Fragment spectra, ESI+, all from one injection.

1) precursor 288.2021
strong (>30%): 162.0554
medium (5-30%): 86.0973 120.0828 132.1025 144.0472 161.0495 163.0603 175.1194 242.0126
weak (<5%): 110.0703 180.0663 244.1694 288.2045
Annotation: By mass alone: 86.0973 C5H12N+. Formula: undetermined. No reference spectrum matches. It comes off at 1.3 min.

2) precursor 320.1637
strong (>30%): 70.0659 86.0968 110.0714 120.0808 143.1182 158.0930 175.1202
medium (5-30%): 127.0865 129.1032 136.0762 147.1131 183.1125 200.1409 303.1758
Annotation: By mass alone: 147.1131 C6H15N2O2+, 129.1032 C6H13N2O+, 120.0808 C8H10N+, 110.0714 C5H8N3+, 86.0968 C5H12N+, 70.0659 C4H8N+. Commonly read as 120.0808 (phenylalanine immonium), 110.0714 (histidine immonium), 86.0968 (leucine or isoleucine immonium), though other structures fit. Ranked ion formulas (unconfirmed): C13H26N3O4S+ (score 0.19, explains 88%). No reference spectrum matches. It comes off at 2.8 min.

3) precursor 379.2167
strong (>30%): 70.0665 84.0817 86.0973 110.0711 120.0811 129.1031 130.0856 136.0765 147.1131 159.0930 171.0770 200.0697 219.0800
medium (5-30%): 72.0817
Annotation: By mass alone: 171.0770 C7H11N2O3+, 147.1131 C6H15N2O2+, 136.0765 C8H10NO+, 129.1031 C6H13N2O+, 120.0811 C8H10N+, 110.0711 C5H8N3+, 86.0973 C5H12N+, 84.0817 C5H10N+, 72.0817 C4H10N+. Commonly read as 136.0765 (tyrosine immonium), 120.0811 (phenylalanine immonium), 110.0711 (histidine immonium), though other structures fit. Formula: undetermined. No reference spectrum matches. It comes off at 3.0 min.

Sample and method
Organism: Mus musculus
Instrument: maXis
Study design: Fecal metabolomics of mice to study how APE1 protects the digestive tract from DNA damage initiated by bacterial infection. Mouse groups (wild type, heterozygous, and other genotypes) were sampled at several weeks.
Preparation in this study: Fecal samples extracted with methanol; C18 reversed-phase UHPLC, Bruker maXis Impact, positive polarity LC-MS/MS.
Material: feces
Method: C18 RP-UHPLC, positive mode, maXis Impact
Extract: methanol
Study: SEED Mouse Fecal
